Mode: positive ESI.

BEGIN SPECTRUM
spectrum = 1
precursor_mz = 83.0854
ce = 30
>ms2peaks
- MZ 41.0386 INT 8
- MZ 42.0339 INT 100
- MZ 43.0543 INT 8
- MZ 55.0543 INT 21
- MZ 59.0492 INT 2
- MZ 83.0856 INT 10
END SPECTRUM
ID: The ion is C6H11+. May be an in-source fragment. Some main peaks are unassigned, so the spectrum may be mixed. Eluted at 3.7 min.

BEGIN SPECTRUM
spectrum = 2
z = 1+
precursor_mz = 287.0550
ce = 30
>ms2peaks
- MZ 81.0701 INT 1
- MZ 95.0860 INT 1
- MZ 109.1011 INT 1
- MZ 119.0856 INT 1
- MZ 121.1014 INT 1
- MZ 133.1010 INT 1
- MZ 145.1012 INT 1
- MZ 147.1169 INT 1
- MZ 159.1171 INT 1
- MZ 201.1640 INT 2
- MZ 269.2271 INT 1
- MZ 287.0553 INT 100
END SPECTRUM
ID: Ion formula probably C15H11O6+. Another ion of the same compound would help confirm this. Eluted at 3.7 min.

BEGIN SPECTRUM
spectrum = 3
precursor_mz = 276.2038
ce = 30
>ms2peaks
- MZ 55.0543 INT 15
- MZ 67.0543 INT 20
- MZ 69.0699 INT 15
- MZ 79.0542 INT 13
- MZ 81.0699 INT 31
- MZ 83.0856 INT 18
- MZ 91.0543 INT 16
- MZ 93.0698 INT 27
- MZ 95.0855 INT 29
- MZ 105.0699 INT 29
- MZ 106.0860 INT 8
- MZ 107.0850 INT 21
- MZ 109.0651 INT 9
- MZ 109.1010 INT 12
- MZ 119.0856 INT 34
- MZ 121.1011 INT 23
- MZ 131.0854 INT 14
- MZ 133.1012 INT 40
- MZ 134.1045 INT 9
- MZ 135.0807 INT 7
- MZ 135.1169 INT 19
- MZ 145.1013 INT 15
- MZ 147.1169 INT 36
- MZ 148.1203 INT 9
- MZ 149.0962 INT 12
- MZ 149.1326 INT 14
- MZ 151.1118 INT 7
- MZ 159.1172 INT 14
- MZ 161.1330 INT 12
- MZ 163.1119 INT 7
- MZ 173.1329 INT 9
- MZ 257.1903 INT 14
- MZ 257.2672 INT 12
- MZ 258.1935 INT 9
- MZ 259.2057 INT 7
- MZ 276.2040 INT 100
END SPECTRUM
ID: Losses from the precursor: H2O to 258.1935. Small ions: 151.1118 C10H15O+, 149.1326 C11H17+, 135.1169 C10H15+, 121.1011 C9H13+, 109.1010 C8H13+, 109.0651 C7H9O+, 107.0850 C8H11+, 95.0855 C7H11+, 93.0698 C7H9+, 83.0856 C6H11+, 81.0699 C6H9+, 79.0542 C6H7+, 69.0699 C5H9+, 67.0543 C5H7+, 55.0543 C4H7+. Eluted at 3.8 min.

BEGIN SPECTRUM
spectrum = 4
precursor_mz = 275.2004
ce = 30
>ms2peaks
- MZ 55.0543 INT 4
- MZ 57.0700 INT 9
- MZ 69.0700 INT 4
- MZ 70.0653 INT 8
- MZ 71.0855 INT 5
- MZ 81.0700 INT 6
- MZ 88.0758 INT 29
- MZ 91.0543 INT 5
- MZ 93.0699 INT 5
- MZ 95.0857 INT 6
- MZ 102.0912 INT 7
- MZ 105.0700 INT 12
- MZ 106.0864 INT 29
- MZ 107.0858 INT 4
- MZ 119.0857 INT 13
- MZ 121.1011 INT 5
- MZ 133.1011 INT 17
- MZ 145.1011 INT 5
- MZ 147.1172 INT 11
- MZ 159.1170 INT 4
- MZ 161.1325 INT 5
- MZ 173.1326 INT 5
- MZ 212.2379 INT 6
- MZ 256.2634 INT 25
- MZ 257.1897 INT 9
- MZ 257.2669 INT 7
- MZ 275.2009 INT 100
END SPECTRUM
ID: Small ions: 173.1326 C13H17+, 161.1325 C12H17+, 159.1170 C12H15+, 147.1172 C11H15+, 145.1011 C11H13+, 133.1011 C10H13+, 121.1011 C9H13+, 119.0857 C9H11+, 107.0858 C8H11+, 105.0700 C8H9+, 95.0857 C7H11+, 93.0699 C7H9+, 91.0543 C7H7+, 81.0700 C6H9+, 71.0855 C5H11+, 70.0653 C4H8N+, 69.0700 C5H9+, 57.0700 C4H9+, 55.0543 C4H7+. Commonly read as 91.0543 (benzyl or tropylium), 70.0653 (proline immonium), though other structures fit. The spectrum may be mixed. Eluted at 3.8 min.

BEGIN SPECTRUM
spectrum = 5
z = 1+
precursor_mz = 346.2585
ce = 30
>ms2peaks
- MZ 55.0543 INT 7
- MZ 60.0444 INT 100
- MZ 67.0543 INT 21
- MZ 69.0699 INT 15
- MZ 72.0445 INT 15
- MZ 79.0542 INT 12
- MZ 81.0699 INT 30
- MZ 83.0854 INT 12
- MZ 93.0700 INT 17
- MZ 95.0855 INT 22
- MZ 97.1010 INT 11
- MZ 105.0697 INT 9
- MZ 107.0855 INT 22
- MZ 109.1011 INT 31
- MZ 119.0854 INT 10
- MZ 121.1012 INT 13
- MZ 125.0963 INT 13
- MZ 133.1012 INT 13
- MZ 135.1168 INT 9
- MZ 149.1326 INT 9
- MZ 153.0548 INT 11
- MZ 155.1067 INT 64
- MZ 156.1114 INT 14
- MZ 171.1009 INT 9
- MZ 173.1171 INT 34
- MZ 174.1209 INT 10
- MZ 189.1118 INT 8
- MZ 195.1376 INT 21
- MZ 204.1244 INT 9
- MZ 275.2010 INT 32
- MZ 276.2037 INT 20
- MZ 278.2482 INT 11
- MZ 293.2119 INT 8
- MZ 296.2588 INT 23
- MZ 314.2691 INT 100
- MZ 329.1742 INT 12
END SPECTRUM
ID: The ion is C18H36NO5+. Eluted at 3.7 min.
Fragment ions: 55.0543 = C4H7+; 60.0444 = C2H6NO+; 67.0543 = C5H7+; 69.0699 = C5H9+; 72.0445 = C3H6NO+; 79.0542 = C6H7+; 81.0699 = C6H9+; 83.0854 = C6H11+; 93.0700 = C7H9+; 95.0855 = C7H11+; 97.1010 = C7H13+; 105.0697 = C8H9+; 107.0855 = C8H11+; 109.1011 = C8H13+; 119.0854 = C9H11+; 121.1012 = C9H13+; 125.0963 = C8H13O+; 133.1012 = C10H13+; 135.1168 = C10H15+; 149.1326 = C11H17+; 153.0548 = C8H9O3+; 155.1067 = C9H15O2+; 171.1009 = C9H15O3+; 173.1171 = C9H17O3+; 189.1118 = C9H17O4+; 275.2010 = C18H27O2+; 293.2119 = C18H29O3+

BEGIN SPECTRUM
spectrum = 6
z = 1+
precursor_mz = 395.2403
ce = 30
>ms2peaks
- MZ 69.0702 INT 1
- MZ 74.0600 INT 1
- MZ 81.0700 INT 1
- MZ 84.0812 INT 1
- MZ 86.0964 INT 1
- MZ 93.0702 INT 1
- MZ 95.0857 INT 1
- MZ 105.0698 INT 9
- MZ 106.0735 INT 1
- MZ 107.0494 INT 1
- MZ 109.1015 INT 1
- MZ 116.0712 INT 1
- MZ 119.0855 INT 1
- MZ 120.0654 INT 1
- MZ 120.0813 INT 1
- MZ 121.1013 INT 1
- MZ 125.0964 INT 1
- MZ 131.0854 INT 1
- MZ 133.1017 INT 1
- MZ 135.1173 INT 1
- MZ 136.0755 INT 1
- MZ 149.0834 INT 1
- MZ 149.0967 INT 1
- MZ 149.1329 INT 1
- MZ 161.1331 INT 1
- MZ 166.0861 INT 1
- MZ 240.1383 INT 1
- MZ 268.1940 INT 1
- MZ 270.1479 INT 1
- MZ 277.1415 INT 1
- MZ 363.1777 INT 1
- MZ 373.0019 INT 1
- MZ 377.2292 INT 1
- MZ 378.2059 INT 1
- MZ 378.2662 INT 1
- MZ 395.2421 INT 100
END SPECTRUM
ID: Losses from the precursor: H2O to 377.2292. Small ions: 161.1331 C12H17+, 149.1329 C11H17+, 149.0967 C10H13O+, 136.0755 C8H10NO+, 135.1173 C10H15+, 133.1017 C10H13+, 131.0854 C10H11+, 125.0964 C8H13O+, 121.1013 C9H13+, 120.0813 C8H10N+, 120.0654 C4H10NO3+, 119.0855 C9H11+, 116.0712 C5H10NO2+, 109.1015 C8H13+, 107.0494 C7H7O+, 105.0698 C8H9+, 95.0857 C7H11+, 93.0702 C7H9+, 86.0964 C5H12N+, 84.0812 C5H10N+, 81.0700 C6H9+, 74.0600 C3H8NO+, 69.0702 C5H9+. Eluted at 3.7 min.

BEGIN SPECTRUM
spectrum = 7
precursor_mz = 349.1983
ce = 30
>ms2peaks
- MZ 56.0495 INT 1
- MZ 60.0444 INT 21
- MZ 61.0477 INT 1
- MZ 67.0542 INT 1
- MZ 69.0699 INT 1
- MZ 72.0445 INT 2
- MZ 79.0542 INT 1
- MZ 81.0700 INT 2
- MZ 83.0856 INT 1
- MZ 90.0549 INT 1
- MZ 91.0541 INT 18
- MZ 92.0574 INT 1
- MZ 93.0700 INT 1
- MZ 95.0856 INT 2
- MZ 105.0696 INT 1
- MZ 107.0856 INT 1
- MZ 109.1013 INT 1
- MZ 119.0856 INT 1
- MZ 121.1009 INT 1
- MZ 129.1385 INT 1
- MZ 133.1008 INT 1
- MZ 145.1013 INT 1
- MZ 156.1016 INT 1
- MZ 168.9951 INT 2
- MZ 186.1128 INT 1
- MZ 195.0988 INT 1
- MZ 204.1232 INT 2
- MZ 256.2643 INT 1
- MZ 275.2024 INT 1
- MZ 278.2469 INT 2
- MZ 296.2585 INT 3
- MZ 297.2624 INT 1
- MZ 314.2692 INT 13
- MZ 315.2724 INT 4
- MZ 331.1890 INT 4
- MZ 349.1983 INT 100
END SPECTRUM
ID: The ion is C18H30NaO5+. Another ion of the same compound would help confirm this. Eluted at 3.7 min.

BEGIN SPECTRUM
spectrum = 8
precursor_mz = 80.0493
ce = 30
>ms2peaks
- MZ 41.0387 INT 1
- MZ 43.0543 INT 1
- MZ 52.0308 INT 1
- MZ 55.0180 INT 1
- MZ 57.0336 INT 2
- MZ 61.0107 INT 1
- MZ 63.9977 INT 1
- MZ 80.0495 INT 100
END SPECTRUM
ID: Ion formula probably C5H6N+. Eluted at 3.8 min.

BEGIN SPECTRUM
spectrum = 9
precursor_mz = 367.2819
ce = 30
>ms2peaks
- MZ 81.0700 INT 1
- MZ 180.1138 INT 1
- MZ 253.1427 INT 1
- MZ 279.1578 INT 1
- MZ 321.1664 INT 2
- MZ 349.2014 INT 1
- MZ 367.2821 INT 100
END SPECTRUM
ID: Ion formula probably C20H40NaO4+. A better scan would help confirm this. The spectrum may be mixed. Eluted at 3.8 min.

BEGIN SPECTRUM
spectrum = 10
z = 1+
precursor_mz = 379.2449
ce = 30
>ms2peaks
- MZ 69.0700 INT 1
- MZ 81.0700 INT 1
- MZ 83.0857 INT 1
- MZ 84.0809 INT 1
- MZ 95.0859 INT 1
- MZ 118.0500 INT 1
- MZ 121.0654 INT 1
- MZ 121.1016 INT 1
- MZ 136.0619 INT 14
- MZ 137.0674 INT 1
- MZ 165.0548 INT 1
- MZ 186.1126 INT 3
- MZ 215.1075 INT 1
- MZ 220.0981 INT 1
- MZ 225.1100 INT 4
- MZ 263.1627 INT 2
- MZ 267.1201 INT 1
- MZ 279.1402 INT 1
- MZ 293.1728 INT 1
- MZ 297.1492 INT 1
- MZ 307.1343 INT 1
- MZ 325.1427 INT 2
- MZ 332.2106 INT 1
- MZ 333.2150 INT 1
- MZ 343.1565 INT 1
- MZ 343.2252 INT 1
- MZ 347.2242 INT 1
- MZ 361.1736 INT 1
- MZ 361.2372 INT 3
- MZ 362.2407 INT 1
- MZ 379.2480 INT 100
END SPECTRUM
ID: Formula candidates: C18H31N6O3+, score 0.66. If right, neutral C18H30N6O3, [M+H]+. If C18H31N6O3+: main product ions: 293.1728 C13H21N6O2+, 267.1201 C10H15N6O3+, 225.1100 C8H13N6O2+, 215.1075 C14H15O2+, 186.1126 C9H16NO3+, 136.0619 C5H6N5+, 121.1016 C9H13+, 121.0654 C8H9O+, 95.0859 C7H11+, 81.0700 C6H9+, 69.0700 C5H9+. Eluted at 3.7 min.

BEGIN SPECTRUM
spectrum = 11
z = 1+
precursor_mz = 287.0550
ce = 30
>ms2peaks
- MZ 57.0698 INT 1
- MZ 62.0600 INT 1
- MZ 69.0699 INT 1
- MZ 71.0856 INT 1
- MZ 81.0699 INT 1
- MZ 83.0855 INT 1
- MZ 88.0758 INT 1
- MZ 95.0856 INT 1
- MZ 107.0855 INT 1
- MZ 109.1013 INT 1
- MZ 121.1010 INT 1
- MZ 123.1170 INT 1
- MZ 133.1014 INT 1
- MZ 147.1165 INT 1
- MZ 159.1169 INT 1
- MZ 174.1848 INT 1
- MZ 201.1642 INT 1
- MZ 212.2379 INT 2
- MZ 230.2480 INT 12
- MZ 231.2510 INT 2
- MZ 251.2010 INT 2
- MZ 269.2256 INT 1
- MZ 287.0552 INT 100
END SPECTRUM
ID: Small ions: 81.0699 C6H9+, 62.0600 C2H8NO+, 57.0698 C4H9+. The spectrum may be mixed. Eluted at 3.8 min.

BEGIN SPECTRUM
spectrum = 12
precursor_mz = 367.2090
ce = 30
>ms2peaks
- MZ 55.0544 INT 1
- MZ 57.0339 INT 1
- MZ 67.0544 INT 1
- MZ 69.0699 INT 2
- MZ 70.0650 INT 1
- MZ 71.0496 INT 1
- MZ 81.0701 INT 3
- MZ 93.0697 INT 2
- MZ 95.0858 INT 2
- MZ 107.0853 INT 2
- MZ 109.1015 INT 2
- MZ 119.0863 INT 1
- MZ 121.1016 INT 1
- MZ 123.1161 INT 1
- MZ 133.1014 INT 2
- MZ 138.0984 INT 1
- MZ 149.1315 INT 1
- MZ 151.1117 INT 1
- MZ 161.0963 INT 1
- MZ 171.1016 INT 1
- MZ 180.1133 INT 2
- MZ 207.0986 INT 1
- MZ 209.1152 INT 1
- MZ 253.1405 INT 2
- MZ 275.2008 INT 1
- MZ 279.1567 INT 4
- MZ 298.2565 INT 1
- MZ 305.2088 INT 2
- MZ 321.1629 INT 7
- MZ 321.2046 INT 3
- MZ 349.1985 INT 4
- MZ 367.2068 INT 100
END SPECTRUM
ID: Losses from the precursor: H2O to 349.1985, CH2O2 to 321.2046. Small ions: 171.1016 C9H15O3+, 151.1117 C10H15O+, 133.1014 C10H13+, 121.1016 C9H13+, 109.1015 C8H13+, 107.0853 C8H11+, 95.0858 C7H11+, 93.0697 C7H9+, 81.0701 C6H9+, 71.0496 C4H7O+, 70.0650 C4H8N+, 69.0699 C5H9+, 67.0544 C5H7+, 57.0339 C3H5O+, 55.0544 C4H7+. Commonly read as 70.0650 (proline immonium), though other structures fit. The spectrum may be mixed. Eluted at 3.8 min.

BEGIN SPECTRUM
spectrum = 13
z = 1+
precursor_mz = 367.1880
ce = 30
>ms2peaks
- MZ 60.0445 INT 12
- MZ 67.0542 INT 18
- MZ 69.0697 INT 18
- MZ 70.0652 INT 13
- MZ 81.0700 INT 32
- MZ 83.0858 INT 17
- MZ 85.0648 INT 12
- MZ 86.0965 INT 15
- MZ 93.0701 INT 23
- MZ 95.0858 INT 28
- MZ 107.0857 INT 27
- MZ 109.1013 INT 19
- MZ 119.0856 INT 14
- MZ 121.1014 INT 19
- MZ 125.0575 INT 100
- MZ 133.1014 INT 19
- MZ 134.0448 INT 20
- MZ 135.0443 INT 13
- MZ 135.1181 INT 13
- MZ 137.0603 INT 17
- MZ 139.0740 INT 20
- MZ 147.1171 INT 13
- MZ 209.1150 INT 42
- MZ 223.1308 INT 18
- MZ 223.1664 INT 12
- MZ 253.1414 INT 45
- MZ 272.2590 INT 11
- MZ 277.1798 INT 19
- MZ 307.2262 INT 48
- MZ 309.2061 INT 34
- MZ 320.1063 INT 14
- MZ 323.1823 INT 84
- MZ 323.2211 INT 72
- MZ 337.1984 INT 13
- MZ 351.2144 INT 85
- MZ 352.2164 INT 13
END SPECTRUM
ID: Small ions: 147.1171 C11H15+, 137.0603 C8H9O2+, 133.1014 C10H13+, 121.1014 C9H13+, 119.0856 C9H11+, 109.1013 C8H13+, 107.0857 C8H11+, 95.0858 C7H11+, 93.0701 C7H9+, 86.0965 C5H12N+, 85.0648 C5H9O+, 83.0858 C6H11+, 81.0700 C6H9+, 70.0652 C4H8N+, 69.0697 C5H9+, 67.0542 C5H7+, 60.0445 C2H6NO+. Commonly read as 86.0965 (leucine or isoleucine immonium), though other structures fit. Eluted at 3.8 min.

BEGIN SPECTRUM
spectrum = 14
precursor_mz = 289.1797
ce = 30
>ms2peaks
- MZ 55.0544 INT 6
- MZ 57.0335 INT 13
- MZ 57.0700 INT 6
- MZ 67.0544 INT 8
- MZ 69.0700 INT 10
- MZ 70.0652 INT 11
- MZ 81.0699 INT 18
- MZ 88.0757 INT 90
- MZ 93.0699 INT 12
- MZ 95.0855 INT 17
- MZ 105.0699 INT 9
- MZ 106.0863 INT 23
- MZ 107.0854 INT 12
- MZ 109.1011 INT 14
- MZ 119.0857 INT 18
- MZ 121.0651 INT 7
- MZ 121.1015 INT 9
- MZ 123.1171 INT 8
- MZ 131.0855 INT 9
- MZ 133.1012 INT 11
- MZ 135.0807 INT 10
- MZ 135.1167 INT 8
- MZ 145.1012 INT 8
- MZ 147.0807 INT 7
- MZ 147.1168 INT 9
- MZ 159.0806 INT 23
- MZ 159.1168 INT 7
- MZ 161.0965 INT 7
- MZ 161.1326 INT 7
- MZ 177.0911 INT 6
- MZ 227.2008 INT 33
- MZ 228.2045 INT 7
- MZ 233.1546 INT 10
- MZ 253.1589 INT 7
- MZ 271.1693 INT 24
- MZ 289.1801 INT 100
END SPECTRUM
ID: Losses from the precursor: H2O to 271.1693. Small ions: 161.1326 C12H17+, 159.1168 C12H15+, 147.1168 C11H15+, 145.1012 C11H13+, 135.1167 C10H15+, 135.0807 C9H11O+, 133.1012 C10H13+, 131.0855 C10H11+, 123.1171 C9H15+, 121.1015 C9H13+, 121.0651 C8H9O+, 119.0857 C9H11+, 109.1011 C8H13+, 107.0854 C8H11+, 105.0699 C8H9+, 95.0855 C7H11+, 93.0699 C7H9+, 88.0757 C4H10NO+, 81.0699 C6H9+, 70.0652 C4H8N+, 69.0700 C5H9+, 67.0544 C5H7+, 57.0700 C4H9+, 57.0335 C3H5O+, 55.0544 C4H7+. Eluted at 3.8 min.

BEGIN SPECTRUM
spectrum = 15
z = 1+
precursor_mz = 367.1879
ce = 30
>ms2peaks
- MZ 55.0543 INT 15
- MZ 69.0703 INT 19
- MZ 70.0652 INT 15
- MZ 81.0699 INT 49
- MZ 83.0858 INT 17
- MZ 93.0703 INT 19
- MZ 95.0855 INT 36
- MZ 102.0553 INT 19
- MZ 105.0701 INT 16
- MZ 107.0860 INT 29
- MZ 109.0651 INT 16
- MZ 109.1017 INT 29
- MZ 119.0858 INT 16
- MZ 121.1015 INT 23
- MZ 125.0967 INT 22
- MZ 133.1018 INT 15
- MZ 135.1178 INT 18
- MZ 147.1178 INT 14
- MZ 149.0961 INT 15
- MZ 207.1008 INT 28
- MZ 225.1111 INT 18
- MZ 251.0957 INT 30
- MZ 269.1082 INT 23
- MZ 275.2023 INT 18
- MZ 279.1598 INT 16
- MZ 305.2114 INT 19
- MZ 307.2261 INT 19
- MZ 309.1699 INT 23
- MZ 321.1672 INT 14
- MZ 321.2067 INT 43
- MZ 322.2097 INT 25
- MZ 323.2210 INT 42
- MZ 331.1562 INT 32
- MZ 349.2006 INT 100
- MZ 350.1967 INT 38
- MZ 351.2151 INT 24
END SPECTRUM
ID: Small ions: 149.0961 C10H13O+, 133.1018 C10H13+, 125.0967 C8H13O+, 121.1015 C9H13+, 119.0858 C9H11+, 109.1017 C8H13+, 109.0651 C7H9O+, 107.0860 C8H11+, 105.0701 C8H9+, 102.0553 C4H8NO2+, 95.0855 C7H11+, 93.0703 C7H9+, 83.0858 C6H11+, 81.0699 C6H9+, 70.0652 C4H8N+, 69.0703 C5H9+, 55.0543 C4H7+. Eluted at 3.7 min.

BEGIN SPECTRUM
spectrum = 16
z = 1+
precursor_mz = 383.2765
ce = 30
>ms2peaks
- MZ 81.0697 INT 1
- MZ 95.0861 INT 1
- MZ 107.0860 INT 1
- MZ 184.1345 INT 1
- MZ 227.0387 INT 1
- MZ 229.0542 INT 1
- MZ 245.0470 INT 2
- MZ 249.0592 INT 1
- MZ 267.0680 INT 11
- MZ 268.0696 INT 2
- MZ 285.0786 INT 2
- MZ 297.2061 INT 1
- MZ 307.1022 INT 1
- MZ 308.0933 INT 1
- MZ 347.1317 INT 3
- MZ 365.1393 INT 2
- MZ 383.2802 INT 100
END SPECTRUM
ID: Small ions: 95.0861 C7H11+, 81.0697 C6H9+. Eluted at 3.7 min.

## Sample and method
Species: Medicago sativa (alfalfa silage)
Acquired on: Thermo Orbitrap Exploris 120
Material: alfalfa silage
Method: positive mode
Treatment: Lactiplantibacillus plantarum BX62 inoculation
Sample metadata: chromatography: Reversed phase; Phenomenex Kinetex HILIC (50 x 2.1 mm, 2.6 μm); factor: BX62 inoculation
Dataset: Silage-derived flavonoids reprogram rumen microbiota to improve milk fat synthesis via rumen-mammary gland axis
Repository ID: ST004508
